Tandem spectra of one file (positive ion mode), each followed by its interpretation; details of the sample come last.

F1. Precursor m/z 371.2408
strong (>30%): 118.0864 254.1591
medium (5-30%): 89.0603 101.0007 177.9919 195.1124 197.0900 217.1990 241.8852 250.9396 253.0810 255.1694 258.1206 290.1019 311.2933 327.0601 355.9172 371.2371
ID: Fragments with one fitting formula: 118.0864 C5H12NO2+, 89.0603 C4H9O2+. Retention 71 s.

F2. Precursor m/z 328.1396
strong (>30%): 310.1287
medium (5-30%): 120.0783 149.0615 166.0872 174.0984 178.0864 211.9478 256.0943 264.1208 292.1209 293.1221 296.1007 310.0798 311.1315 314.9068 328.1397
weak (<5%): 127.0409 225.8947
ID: Tentative composition C15H22NO7+. Retention 72 s.
Peak formulas, by exact mass: 166.0872 C9H12NO2+; 178.0864 C10H12NO2+; 310.1287 C15H20NO6+ (H2O lost); 328.1397 C15H22NO7+ precursor

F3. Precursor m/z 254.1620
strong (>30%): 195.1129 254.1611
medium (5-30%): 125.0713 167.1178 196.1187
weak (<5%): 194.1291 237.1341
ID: Tentatively Verpacamide A, NC(N)=NCCCC1NC(=O)C2CCCN2C1=O or a related isomer (C11H19N5O2, [M+H]+). Class: Carboxylic acids and derivatives. Retention 79 s.
Peak formulas, by exact mass: 125.0713 C6H9N2O+; 167.1178 C9H15N2O+ (C2H5N3O lost); 194.1291 C10H16N3O+ (CH4N2O lost); 195.1129 C10H15N2O2+ (CH5N3 lost); 237.1341 C11H17N4O2+ (NH3 lost); 254.1611 C11H20N5O2+ precursor
Ranked candidates for C11H19N5O2 [M+H]+: Verpacamide A, NC(N)=NCCCC1NC(=O)C2CCCN2C1=O 0.59; other 0.41

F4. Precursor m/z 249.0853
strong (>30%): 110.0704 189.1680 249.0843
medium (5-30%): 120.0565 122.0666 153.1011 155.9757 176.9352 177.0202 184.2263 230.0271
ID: Tentative composition C10H14N2NaO4+. Another ion of the same compound would help confirm this. Retention 82 s.

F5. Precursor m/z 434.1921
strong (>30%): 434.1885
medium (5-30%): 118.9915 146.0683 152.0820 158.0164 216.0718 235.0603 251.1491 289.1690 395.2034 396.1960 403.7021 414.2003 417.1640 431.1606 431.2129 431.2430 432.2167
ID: Fragments with one fitting formula: 152.0820 C7H10N3O+. Retention 85 s.

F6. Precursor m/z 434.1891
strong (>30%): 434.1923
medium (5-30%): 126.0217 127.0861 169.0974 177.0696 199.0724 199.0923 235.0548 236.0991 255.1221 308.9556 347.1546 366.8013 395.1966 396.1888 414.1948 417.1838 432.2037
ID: Tentative composition C25H28N3O2S+. Retention 90 s.

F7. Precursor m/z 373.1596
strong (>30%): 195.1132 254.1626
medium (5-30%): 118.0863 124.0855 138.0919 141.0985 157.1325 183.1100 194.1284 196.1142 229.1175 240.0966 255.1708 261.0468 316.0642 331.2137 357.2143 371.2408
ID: Fragments with one fitting formula: 138.0919 C8H12NO+, 118.0863 C5H12NO2+. Retention 92 s.

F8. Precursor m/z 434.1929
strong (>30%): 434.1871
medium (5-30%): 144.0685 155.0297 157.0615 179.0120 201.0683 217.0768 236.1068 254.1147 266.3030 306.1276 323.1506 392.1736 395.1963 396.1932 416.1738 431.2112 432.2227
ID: Fragments with one fitting formula: 157.0615 C6H9N2O3+. Retention 92 s.

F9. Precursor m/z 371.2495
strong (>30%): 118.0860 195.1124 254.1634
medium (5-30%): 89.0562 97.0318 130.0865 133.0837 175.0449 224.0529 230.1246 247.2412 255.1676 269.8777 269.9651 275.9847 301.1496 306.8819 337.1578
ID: Fragments with one fitting formula: 130.0865 C6H12NO2+, 118.0860 C5H12NO2+. Retention 94 s.

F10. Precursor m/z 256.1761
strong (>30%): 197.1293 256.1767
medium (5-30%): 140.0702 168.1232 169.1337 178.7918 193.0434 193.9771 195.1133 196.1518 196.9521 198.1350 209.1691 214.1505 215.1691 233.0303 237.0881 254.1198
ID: Tentative composition C10H26NO6+. A better scan would help confirm this. Retention 105 s.

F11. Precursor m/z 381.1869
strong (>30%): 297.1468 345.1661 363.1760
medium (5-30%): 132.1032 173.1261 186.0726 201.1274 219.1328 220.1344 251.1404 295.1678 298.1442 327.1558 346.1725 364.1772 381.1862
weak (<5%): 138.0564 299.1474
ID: Precursor loses H2O to 363.1760, 2 H2O to 345.1661, 3 H2O to 327.1558. Retention 105 s.

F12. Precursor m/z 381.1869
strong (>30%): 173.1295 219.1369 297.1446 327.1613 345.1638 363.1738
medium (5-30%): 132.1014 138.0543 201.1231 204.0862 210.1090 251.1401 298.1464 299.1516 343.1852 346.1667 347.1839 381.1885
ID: Ion formula C15H29N2O9+; adduct and structure open. A better scan would help confirm this. Retention 107 s.

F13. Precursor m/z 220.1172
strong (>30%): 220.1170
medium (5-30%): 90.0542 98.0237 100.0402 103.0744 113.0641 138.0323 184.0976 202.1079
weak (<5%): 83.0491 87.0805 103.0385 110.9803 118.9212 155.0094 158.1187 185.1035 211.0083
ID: [M+H]+ of C9H17NO5, probably pantothenic acid, CC(C)(CO)C(O)C(=O)NCCC(=O)O. Class: Organooxygen compounds. A better scan would help confirm this. Retention 107 s.
Peak formulas, by exact mass: 83.0491 C5H7O+; 87.0805 C5H11O+; 90.0542 C3H8NO2+; 98.0237 C4H4NO2+; 100.0402 C4H6NO2+; 103.0385 C4H7O3+; 138.0323 C7H6O3+•; 158.1187 C8H16NO2+ (CH2O3 lost); 184.0976 C9H14NO3+ (2 H2O lost); 202.1079 C9H16NO4+ (H2O lost); 220.1170 C9H18NO5+ precursor
Ranked candidates for C9H17NO5 [M+H]+: pantothenic acid, CC(C)(CO)C(O)C(=O)NCCC(=O)O 0.87; other 0.13

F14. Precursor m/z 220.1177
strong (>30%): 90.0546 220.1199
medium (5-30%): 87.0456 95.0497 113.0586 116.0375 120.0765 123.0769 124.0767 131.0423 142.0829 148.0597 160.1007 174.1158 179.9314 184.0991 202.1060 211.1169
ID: Fragments with one fitting formula: 90.0546 C3H8NO2+. Retention 109 s.

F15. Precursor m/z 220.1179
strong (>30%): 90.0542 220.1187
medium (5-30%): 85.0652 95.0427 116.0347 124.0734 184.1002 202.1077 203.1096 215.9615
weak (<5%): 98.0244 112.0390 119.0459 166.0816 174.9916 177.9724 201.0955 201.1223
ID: [M+H]+ of C9H17NO5, probably pantothenic acid, CC(C)(CO)C(O)C(=O)NCCC(=O)O. Class: Organooxygen compounds. A better scan would help confirm this. Retention 110 s.
Peak formulas, by exact mass: 85.0652 C5H9O+; 90.0542 C3H8NO2+; 98.0244 C4H4NO2+; 112.0390 C5H6NO2+; 116.0347 C4H6NO3+ (*C(=O)NCCC(=O)O); 202.1077 C9H16NO4+ (H2O lost); 220.1187 C9H18NO5+ precursor
Ranked candidates for C9H17NO5 [M+H]+: pantothenic acid, CC(C)(CO)C(O)C(=O)NCCC(=O)O 0.87; other 0.13

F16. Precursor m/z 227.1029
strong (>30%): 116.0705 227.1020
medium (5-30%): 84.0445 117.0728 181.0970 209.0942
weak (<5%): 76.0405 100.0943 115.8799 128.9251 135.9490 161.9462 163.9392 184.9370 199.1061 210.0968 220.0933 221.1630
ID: Tentatively Cyclo(Pro-Glu), O=C(O)CCC1NC(=O)C2CCCN2C1=O or a related isomer (C10H14N2O4, [M+H]+). Class: Carboxylic acids and derivatives. A better scan would help confirm this. Retention 111 s.
Peak formulas, by exact mass: 84.0445 C4H6NO+; 116.0705 C5H10NO2+; 181.0970 C9H13N2O2+ (CH2O2 lost); 227.1020 C10H15N2O4+ precursor
Ranked candidates for C10H14N2O4 [M+H]+: Cyclo(Pro-Glu), O=C(O)CCC1NC(=O)C2CCCN2C1=O 0.58; PyroGlu-Pro, O=C1CCC(C(=O)N2CCCC2C(=O)O)N1 0.03; other 0.39

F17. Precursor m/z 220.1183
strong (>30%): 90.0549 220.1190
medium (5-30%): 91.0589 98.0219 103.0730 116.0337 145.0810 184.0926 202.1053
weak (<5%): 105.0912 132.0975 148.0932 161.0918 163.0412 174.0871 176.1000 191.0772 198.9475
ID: [M+H]+ of C9H17NO5, probably pantothenic acid, CC(C)(CO)C(O)C(=O)NCCC(=O)O. Class: Organooxygen compounds. A better scan would help confirm this. Retention 111 s.
Peak formulas, by exact mass: 90.0549 C3H8NO2+; 105.0912 C5H13O2+ (*C(O)C(C)(C)CO); 116.0337 C4H6NO3+ (*C(=O)NCCC(=O)O); 220.1190 C9H18NO5+ precursor
Ranked candidates for C9H17NO5 [M+H]+: pantothenic acid, CC(C)(CO)C(O)C(=O)NCCC(=O)O 0.85; other 0.15

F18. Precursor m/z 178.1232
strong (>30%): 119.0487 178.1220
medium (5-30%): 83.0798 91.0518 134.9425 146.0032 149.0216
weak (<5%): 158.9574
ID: Ion formula C11H16NO+; adduct and structure open. A better scan would help confirm this. Retention 111 s.

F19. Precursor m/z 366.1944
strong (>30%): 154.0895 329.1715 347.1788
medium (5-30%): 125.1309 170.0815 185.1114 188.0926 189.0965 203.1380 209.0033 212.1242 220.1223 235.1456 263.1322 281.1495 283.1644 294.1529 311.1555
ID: No annotation. Retention 111 s.

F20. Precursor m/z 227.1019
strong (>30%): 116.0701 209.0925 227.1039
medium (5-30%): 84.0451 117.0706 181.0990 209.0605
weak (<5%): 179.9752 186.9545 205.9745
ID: Tentatively Cyclo(Pro-Glu), O=C(O)CCC1NC(=O)C2CCCN2C1=O or a related isomer (C10H14N2O4, [M+H]+). A better scan would help confirm this. Retention 112 s.
Peak formulas, by exact mass: 84.0451 C4H6NO+; 116.0701 C5H10NO2+; 209.0925 C10H13N2O3+ (H2O lost); 227.1039 C10H15N2O4+ precursor
Ranked candidates for C10H14N2O4 [M+H]+: Cyclo(Pro-Glu), O=C(O)CCC1NC(=O)C2CCCN2C1=O 0.55; PyroGlu-Pro, O=C1CCC(C(=O)N2CCCC2C(=O)O)N1 0.03; other 0.42

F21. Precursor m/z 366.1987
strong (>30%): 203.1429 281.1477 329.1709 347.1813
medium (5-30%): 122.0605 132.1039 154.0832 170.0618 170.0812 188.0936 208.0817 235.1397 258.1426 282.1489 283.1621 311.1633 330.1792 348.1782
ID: Precursor loses 2 H2O to 330.1792. Fragments with one fitting formula: 170.0812 C8H12NO3+, 122.0605 C7H8NO+. Retention 112 s.

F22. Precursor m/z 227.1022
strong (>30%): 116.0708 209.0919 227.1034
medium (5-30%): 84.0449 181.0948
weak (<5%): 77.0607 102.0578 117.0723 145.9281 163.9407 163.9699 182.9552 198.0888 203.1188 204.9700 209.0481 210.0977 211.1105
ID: Tentatively Cyclo(Pro-Glu), O=C(O)CCC1NC(=O)C2CCCN2C1=O or a related isomer (C10H14N2O4, [M+H]+). A better scan would help confirm this. Retention 113 s.
Peak formulas, by exact mass: 77.0607 C3H9O2+; 84.0449 C4H6NO+; 116.0708 C5H10NO2+; 209.0919 C10H13N2O3+ (H2O lost); 227.1034 C10H15N2O4+ precursor
Ranked candidates for C10H14N2O4 [M+H]+: Cyclo(Pro-Glu), O=C(O)CCC1NC(=O)C2CCCN2C1=O 0.56; PyroGlu-Pro, O=C1CCC(C(=O)N2CCCC2C(=O)O)N1 0.03; other 0.41

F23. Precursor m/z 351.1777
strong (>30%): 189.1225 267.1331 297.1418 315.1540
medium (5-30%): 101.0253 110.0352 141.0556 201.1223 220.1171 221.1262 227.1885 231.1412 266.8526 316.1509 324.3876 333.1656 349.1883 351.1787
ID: Fragments with one fitting formula: 110.0352 C4H4N3O+. Retention 114 s.

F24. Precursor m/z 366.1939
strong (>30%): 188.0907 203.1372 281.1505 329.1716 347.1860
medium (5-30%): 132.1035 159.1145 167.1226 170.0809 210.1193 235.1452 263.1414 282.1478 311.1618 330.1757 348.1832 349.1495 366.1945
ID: Precursor loses H2O to 348.1832. Retention 114 s.

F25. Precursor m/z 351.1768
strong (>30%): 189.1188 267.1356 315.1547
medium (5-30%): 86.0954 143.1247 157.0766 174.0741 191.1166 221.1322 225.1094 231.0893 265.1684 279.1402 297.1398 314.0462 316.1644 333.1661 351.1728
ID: Precursor loses H2O to 333.1661. Retention 115 s.

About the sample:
Species: Homo sapiens
MS platform: maXis impact HD
Study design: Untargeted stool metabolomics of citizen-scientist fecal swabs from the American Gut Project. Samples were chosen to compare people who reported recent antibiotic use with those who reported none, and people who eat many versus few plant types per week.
Extract: 90% ethanol-water
Method: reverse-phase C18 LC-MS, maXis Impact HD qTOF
Material: stool (fecal swab)
Title: American Gut Phase 1 - Metabolomics
Repository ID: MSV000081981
